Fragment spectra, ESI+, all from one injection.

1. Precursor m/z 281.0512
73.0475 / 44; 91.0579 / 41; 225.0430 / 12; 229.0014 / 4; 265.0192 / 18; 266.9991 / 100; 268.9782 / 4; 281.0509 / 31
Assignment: Reads as siloxane background ion. Eluted at 936 s.

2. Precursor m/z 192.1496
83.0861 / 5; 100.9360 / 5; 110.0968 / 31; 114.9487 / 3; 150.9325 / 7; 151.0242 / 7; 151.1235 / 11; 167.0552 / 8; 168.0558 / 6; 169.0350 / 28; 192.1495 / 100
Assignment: Best ion formula, uncertain: C11H18N3+. Eluted at 926 s.

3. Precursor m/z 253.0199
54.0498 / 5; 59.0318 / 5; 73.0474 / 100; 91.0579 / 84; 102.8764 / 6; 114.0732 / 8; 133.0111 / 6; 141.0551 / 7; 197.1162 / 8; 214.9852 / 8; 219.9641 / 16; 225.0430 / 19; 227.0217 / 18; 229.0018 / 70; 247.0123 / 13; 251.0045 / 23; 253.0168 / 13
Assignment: Probably not a sample metabolite as such: iron adduct ion, FeC7H17O4S+. Eluted at 938 s.

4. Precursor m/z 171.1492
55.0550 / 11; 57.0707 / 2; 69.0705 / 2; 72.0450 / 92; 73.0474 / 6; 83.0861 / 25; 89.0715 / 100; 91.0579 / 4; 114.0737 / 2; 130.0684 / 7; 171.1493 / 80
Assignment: Likely formula C9H18N2O ([M+H]+, ion C9H19N2O+). Eluted at 953 s.
Peak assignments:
  55.0550 C4H7+
  72.0450 C3H6NO+ (loss of C6H13N)
  83.0861 C6H11+ (loss of C3H8N2O)
  89.0715 C3H9N2O+ (loss of C6H10)
  171.1493 C9H19N2O+ (precursor)
Ranked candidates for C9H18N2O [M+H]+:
  3-Cyclohexyl-1,1-dimethylurea, CN(C)C(=O)NC1CCCCC1 0.14
  not listed 0.86

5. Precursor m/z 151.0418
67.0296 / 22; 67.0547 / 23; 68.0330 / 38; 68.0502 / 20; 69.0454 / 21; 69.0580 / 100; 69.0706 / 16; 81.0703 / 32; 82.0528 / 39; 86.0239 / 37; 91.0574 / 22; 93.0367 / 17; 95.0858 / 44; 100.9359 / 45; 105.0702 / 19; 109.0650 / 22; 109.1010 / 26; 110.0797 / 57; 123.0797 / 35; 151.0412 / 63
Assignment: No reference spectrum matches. Formula: undetermined. Low-mass fragments fit 69.0706 C5H9+. Eluted at 952 s.

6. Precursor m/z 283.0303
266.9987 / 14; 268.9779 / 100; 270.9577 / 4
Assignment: Reads as inorganic or metal-containing ion. Eluted at 935 s.

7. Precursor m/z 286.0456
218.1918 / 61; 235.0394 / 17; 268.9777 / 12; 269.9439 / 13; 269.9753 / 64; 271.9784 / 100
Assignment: Reads as inorganic or metal-containing ion. This scan alone may not settle the call. Eluted at 949 s.

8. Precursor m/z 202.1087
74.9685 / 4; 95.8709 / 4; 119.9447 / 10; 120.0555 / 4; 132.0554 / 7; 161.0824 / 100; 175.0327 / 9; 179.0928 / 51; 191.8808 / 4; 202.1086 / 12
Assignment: The ion is C10H12N5+. This scan alone may not settle the call. Eluted at 927 s.
Peak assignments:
  120.0555 C6H6N3+ (loss of C4H6N2)
  132.0554 C7H6N3+ (loss of C3H6N2)
  161.0824 C8H9N4+ (loss of C2H3N)
  202.1086 C10H12N5+ (precursor)

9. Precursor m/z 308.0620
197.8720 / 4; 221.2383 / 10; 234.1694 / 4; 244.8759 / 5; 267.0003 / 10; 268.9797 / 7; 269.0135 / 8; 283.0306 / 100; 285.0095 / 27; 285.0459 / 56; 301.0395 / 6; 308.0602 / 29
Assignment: Reads as metal adduct ion. Eluted at 942 s.

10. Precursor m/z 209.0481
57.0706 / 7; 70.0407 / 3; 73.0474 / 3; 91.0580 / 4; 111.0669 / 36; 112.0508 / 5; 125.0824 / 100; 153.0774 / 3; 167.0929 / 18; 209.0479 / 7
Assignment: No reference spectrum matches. Formula: undetermined. Low-mass fragments fit 111.0669 C4H7N4+, 57.0706 C4H9+. Eluted at 940 s.

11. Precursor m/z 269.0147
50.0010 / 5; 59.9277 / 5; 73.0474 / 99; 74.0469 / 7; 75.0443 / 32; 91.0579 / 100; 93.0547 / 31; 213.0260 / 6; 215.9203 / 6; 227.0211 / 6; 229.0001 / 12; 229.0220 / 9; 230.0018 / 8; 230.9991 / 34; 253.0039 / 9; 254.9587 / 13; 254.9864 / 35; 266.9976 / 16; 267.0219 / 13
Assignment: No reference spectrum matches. Formula: undetermined. Eluted at 953 s.

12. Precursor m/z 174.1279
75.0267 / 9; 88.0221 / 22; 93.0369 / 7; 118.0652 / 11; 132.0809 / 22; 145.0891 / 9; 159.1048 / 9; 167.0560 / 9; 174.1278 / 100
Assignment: Tentatively 2,2,4-Trimethyl-1,2-dihydroquinoline, CC1=CC(C)(C)Nc2ccccc21 or a related isomer (C12H15N, [M+H]+). Eluted at 941 s.
Peak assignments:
  118.0652 C8H8N+ (loss of C4H8)
  132.0809 C9H10N+ (loss of C3H6)
  145.0891 C10H11N+•
  159.1048 C11H13N+•
  174.1278 C12H16N+ (precursor)
Ranked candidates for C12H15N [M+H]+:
  2,2,4-Trimethyl-1,2-dihydroquinoline, CC1=CC(C)(C)Nc2ccccc21 0.40
  not listed 0.60

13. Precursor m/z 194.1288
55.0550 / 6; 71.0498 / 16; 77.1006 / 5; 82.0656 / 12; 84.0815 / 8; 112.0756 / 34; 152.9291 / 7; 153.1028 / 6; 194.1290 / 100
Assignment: Likely formula C10H15N3O ([M+H]+, ion C10H16N3O+). Eluted at 931 s.
Peak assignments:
  55.0550 C4H7+
  71.0498 C4H7O+
  82.0656 C5H8N+
  84.0815 C5H10N+
  112.0756 C6H10NO+ (loss of C4H6N2)
  153.1028 C8H13N2O+ (loss of C2H3N)
  194.1290 C10H16N3O+ (precursor)

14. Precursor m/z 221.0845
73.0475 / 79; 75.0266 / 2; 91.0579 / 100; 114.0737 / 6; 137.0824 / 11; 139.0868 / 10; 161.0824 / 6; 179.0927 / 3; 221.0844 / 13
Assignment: Reads as metal adduct ion. Eluted at 939 s.

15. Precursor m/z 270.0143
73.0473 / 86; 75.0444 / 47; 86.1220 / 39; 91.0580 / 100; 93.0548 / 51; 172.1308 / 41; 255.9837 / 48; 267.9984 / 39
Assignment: Reads as siloxane background ion. This scan alone may not settle the call. Eluted at 945 s.

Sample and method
Source given for the study: environmental samples
MS platform: Q Exactive HF
Preparation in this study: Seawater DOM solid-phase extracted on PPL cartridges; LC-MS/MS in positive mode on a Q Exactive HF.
Extract: PPL solid-phase extraction
Material: seawater dissolved organic matter
Method: LC-MS/MS positive mode, Q Exactive HF
Setting: incubation experiment E1
Data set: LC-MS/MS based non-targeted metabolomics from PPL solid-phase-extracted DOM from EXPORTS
